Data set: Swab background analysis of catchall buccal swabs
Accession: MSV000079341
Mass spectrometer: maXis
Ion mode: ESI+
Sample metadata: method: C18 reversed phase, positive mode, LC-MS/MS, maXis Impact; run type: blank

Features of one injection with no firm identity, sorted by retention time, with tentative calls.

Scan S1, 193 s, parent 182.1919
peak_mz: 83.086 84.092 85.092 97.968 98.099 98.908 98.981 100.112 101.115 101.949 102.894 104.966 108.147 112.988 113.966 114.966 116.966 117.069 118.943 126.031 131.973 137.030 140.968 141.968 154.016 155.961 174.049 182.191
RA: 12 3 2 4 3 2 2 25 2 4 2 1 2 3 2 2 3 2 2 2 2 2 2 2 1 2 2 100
ann: [C6H11+] - - - - - - [C6H14N+] - - - - - - - - - - - - - - - - - - - [C12H24N+ (precursor)]
ID: Best ion formula, uncertain: C12H24N+. Confidence 0.66.

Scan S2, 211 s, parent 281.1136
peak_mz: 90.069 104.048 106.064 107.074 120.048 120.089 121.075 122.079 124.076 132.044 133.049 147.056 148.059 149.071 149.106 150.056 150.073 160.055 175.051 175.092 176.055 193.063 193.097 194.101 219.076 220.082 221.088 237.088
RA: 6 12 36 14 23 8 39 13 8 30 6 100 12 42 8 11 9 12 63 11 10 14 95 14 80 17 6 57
ann: - [C7H6N+] [C7H8N+] - - - [C7H9N2+] - [C7H10NO+] [C8H6NO+] - [C8H7N2O+] - [C8H9N2O+] [C9H13N2+] [C8H8NO2+] - - [C9H7N2O2+] - - [C9H9N2O3+] [C10H13N2O2+] - [C11H11N2O3+] - - [C11H13N2O4+]
ID: Ion C13H17N2O5+, likely [M+H]+ of C13H16N2O5; structure open. Confidence 0.73.
Candidates, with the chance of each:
11% Cc1ccc(NC(=O)OCCO)cc1NC(=O)OCCO as [M+H-H2O]+
3% C=COC(=O)Nc1cc(NC(=O)OCCO)ccc1C as [M+H]+ (in silico)
86% other

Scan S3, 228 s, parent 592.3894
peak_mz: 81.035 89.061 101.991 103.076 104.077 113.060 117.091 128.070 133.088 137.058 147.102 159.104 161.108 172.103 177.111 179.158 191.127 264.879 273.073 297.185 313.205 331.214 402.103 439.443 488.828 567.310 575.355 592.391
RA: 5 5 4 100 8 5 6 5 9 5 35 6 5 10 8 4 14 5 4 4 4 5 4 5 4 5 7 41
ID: Candidate ion formulas, none certain: C30H60NO6P2+ (93% of fragment height). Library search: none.

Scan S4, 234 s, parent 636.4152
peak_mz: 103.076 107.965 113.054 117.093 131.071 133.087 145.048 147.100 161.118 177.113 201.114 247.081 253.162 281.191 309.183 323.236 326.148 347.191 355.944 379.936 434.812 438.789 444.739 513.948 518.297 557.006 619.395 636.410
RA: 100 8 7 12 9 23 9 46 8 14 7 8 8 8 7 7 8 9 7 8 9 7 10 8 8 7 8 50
ann: [C5H11O2+] - - [C6H13O2+] [C6H11O3+] [C6H13O3+] [C6H9O4+] [C7H15O3+] [C8H17O3+] [C8H17O4+] [C10H17O4+] [C10H15O7+] [C11H25O6+] [C20H25O+] [C21H25O2+] [C23H31O+] [C12H24NO9+] - - - - - - - - - [C28H59O14+] [C28H62NO14+ (precursor)]
ID: Ion C28H62NO14+, likely [M+NH4]+ of C28H58O14; structure open. Class: Organooxygen compounds. A better scan would help confirm this. Confidence 0.81.
Candidates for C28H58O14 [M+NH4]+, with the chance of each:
39% COCCOCCOCCOCCOCCOCCOCCOCCOCCOCCOCCOCCOCCOC
61% other

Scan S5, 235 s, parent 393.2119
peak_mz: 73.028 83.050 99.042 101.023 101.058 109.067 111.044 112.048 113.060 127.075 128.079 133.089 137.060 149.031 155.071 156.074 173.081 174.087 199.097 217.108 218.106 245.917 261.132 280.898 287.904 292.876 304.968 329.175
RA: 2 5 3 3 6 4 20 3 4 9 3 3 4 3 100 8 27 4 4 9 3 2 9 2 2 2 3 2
ann: - [C5H7O+] - - - [C7H9O+] [C6H7O2+] - [C6H9O2+] [C7H11O2+] - - [C8H9O2+] - [C8H11O3+] - [C8H13O4+] - - [C10H17O5+] - - [C12H21O6+] - - - - -
ID: Ion C18H33O9+, likely [M+H]+ of C18H32O9; structure open. Confidence 0.87.

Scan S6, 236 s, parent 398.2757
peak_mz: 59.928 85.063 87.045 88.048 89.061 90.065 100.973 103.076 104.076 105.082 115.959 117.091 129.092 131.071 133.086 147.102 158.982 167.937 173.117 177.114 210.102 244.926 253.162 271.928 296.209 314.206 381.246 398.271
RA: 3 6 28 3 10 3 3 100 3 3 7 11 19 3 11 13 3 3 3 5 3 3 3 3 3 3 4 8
ann: - [C5H9O+] [C4H7O2+] - [C4H9O2+] - - [C5H11O2+] - - - [C6H13O2+] [C7H13O2+] - [C6H13O3+] [C7H15O3+] - - - - - - - - - - - [C18H40NO8+ (precursor)]
ID: [M+NH4]+ of C18H36O8; best candidate, uncertain: C=CCOCCOCCOCCOCCOCCOCCOCCOC. Class: Organooxygen compounds. Confidence 0.66.
Candidates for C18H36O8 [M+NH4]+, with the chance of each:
66% C=CCOCCOCCOCCOCCOCCOCCOCCOC
34% other

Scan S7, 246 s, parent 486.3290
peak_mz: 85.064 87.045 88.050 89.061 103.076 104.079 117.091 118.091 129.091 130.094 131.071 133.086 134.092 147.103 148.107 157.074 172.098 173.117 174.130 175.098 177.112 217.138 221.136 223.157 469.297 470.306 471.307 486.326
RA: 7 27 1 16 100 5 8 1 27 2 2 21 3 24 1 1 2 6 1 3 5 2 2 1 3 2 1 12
ann: [C5H9O+] [C4H7O2+] - [C4H9O2+] [C5H11O2+] - [C6H13O2+] - [C7H13O2+] - - [C6H13O3+] - [C7H15O3+] - - - [C9H17O3+] - - [C8H17O4+] - - - - - - [C22H48NO10+ (precursor)]
ID: [M+NH4]+ of C22H44O10; best candidate, uncertain: C=CCOCCOCCOCCOCCOCCOCCOCCOCCOCCOC. Class: Organooxygen compounds. Confidence 0.61.
Candidates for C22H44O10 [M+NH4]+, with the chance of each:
61% C=CCOCCOCCOCCOCCOCCOCCOCCOCCOCCOC
39% other

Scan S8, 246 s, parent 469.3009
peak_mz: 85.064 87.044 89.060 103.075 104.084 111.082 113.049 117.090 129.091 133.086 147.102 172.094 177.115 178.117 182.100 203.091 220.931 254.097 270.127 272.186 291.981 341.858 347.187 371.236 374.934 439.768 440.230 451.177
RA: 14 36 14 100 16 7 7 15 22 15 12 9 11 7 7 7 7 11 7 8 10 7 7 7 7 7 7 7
ann: [C5H9O+] [C4H7O2+] [C4H9O2+] [C5H11O2+] - [C7H11O+] - [C6H13O2+] [C7H13O2+] [C6H13O3+] [C7H15O3+] - - - - [C9H15O5+] - - - - - - - - - - - -
ID: Best ion formula, uncertain: C22H45O10+. Confidence 0.54.
Candidates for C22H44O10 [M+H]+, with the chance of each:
18% 1,4,7,10,13,17,20,23,26,29-decaoxacyclodotriacontane, C1COCCOCCOCCOCCOCCCOCCOCCOCCOCCOC1
4% C=COCCCOCCOCCOCCOCCOCCOCCOCCOCCOC
4% COCCOCCOCCOCCOCCOCCOCCOCCC(=O)OC(C)(C)C
74% other

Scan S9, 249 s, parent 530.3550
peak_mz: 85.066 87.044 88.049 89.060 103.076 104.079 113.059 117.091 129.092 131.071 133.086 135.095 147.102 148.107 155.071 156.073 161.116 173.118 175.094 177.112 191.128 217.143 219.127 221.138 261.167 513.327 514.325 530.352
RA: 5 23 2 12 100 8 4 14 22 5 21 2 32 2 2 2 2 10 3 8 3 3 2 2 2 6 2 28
ann: [C5H9O+] [C4H7O2+] - [C4H9O2+] [C5H11O2+] - - [C6H13O2+] [C7H13O2+] [C6H11O3+] [C6H13O3+] - [C7H15O3+] - - - - [C9H17O3+] - [C8H17O4+] - - - - - [C24H49O11+] - [C24H52NO11+ (precursor)]
ID: [M+NH4]+ of C24H48O11; best candidate, uncertain: C=CCOCCOCCOCCOCCOCCOCCOCCOCCOCCOCCOC. Confidence 0.52.
Candidates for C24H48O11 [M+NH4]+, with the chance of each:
52% C=CCOCCOCCOCCOCCOCCOCCOCCOCCOCCOCCOC
3% C=COCCCOCCOCCOCCOCCOCCOCCOCCOCCOCCOC
45% other

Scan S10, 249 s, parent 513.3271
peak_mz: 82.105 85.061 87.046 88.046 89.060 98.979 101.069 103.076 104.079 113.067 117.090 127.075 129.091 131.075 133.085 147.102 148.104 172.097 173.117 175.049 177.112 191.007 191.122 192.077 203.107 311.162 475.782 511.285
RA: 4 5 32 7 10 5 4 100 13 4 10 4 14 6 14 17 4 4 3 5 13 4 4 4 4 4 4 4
ann: - - [C4H7O2+] - [C4H9O2+] - - [C5H11O2+] - - [C6H13O2+] [C7H11O2+] [C7H13O2+] - [C6H13O3+] [C7H15O3+] - - - - [C8H17O4+] - - - [C13H15O2+] - - -
ID: Ion C24H49O11+, likely [M+H]+ of C24H48O11; structure open. Confidence 0.90.
Candidates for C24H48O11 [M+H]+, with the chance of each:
14% C=CCOCCOCCOCCOCCOCCOCCOCCOCCOCCOCCOC
86% other

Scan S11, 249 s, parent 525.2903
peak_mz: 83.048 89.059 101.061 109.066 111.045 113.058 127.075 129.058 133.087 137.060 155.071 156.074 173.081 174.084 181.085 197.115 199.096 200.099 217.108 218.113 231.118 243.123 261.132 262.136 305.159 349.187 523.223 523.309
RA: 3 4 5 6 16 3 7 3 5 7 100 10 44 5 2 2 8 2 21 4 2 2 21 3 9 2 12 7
ann: - - [C5H9O2+] [C7H9O+] [C6H7O2+] - [C7H11O2+] - [C6H13O3+] [C8H9O2+] [C8H11O3+] - [C8H13O4+] - - - [C10H15O4+] - [C10H17O5+] - - - [C12H21O6+] - [C14H25O7+] - - -
ID: Ion C24H45O12+, likely [M+H]+ of C24H44O12; structure open. Confidence 0.89.

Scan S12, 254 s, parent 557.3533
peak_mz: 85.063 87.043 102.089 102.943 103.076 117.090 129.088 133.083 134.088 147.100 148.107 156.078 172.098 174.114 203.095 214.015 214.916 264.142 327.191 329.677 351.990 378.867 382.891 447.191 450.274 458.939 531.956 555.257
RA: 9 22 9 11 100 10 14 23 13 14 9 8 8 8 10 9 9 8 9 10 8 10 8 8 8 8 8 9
ann: - [C4H7O2+] - - [C5H11O2+] [C6H13O2+] - - - [C7H15O3+] - - - - - - - - - - - - - - - - - -
ID: Best ion formula, uncertain: C26H53O12+. Confidence 0.59.

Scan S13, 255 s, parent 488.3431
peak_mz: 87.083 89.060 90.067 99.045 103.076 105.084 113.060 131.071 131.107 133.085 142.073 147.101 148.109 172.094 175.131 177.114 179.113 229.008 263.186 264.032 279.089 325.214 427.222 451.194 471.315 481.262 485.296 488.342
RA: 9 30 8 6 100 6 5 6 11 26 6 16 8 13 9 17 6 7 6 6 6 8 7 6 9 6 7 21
ann: - [C4H9O2+] - [C5H7O2+] [C5H11O2+] - [C6H9O2+] [C6H11O3+] [C7H15O2+] [C6H13O3+] - [C7H15O3+] - - [C9H19O3+] [C8H17O4+] - - [C13H27O5+] - - - - - [C22H47O10+] - - [C22H50NO10+ (precursor)]
ID: Ion C22H50NO10+, likely [M+NH4]+ of C22H46O10; structure open. Class: Organooxygen compounds. A better scan would help confirm this. Confidence 0.93.
Candidates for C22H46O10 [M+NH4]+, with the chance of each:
44% CCCOCCOCCOCCOCCOCCOCCOCCOCCOCCOC
12% COCCOCCOCCOCCOCCOCCOCCOCCOCCOC(C)C
44% other

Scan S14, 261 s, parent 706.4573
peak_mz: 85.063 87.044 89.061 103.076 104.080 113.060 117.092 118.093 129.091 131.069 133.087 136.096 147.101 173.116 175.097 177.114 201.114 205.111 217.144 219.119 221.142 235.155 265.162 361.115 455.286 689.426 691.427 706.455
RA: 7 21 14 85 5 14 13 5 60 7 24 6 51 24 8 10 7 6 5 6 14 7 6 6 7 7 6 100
ann: - [C4H7O2+] [C4H9O2+] [C5H11O2+] - [C6H9O2+] [C6H13O2+] - [C7H13O2+] [C6H11O3+] [C6H13O3+] - [C7H15O3+] [C9H17O3+] [C8H15O4+] [C8H17O4+] [C10H17O4+] - [C11H21O4+] [C17H15+] - [C11H23O5+] - [C15H21O10+] [C21H43O10+] [C32H65O15+] - [C32H68NO15+ (precursor)]
ID: Best ion formula, uncertain: C32H68NO15+. Confidence 0.78.
Candidates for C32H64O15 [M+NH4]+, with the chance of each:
30% C=CCOCCOCCOCCOCCOCCOCCOCCOCCOCCOCCOCCOCCOCCOCCOC
3% COCCOCCOCCOCCOCCOCCOCCOCCOCCOCCOCCOCCOCCOC1CCCCO1 (in silico)
3% C=C(C)OCCOCCOCCOCCOCCOCCOCCOCCOCCOCCOCCOCCOCCOCCOC (in silico)
64% other

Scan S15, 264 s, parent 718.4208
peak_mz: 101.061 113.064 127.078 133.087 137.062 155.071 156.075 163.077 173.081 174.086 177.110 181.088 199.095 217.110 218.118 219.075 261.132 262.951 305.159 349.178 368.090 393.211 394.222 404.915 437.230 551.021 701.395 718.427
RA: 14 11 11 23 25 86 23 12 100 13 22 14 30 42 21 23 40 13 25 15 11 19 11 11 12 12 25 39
ann: [C5H9O2+] - - [C6H13O3+] - [C8H11O3+] - [C10H11O2+] [C8H13O4+] - - [C10H13O3+] [C10H15O4+] - [C13H16NO2+] - [C12H21O6+] [C3H3O14+] [C14H25O7+] [C23H25O3+] - - - - - - [C32H61O16+] [C32H64NO16+ (precursor)]
ID: Best ion formula, uncertain: C32H64NO16+. Confidence 0.57.
Candidates, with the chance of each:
9% NCCOCCOCCOCCOCCOCCOCCOCCOCCOCCOCCOCCOCCOC(=O)CCCCC(=O)O as [M+H]+
5% C=COCCOCCOCCOCCOCCOCCOCCOCCOCCOCCOCCOCCOC(=O)CCCCC(=O)O as [M+NH4]+
86% other

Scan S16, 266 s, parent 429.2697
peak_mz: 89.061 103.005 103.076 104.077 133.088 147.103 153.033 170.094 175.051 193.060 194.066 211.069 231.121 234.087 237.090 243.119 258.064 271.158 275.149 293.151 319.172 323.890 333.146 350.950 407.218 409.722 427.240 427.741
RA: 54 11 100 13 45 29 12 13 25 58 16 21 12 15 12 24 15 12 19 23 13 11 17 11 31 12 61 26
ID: Best ion formula, uncertain: C19H41O10+. A better scan would help confirm this. Much of the strong signal is not assigned to this ion.

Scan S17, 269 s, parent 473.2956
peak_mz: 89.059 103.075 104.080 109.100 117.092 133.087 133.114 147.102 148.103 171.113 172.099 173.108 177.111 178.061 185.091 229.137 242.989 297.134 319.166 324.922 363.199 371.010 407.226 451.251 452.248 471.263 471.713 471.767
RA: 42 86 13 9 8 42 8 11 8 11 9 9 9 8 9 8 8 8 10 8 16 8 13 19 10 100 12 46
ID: Best ion formula, uncertain: C21H45O11+. Much of the strong signal is not assigned to this ion.

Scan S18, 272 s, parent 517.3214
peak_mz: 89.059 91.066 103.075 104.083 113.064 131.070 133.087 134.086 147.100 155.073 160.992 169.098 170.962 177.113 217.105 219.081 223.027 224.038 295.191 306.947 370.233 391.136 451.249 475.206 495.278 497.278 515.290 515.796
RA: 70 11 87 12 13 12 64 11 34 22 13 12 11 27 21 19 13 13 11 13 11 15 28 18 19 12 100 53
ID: Best ion formula, uncertain: C23H49O12+.

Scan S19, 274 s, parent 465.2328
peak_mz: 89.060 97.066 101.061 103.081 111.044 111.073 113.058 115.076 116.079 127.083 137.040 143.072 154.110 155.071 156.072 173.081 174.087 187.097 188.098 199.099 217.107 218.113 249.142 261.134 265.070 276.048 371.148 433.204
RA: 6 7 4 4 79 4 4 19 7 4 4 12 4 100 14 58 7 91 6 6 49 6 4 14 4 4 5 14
ann: [C4H9O2+] [C6H9O+] - - [C6H7O2+] - - [C6H11O2+] - - - [C7H11O3+] - [C8H11O3+] - [C8H13O4+] - [C9H15O4+] - [C10H15O4+] [C10H17O5+] - - [C12H21O6+] - - - [C20H33O10+]
ID: Ion C21H37O11+, likely [M+H]+ of C21H36O11; structure open. Class: Carboxylic acids and derivatives. Confidence 0.89.
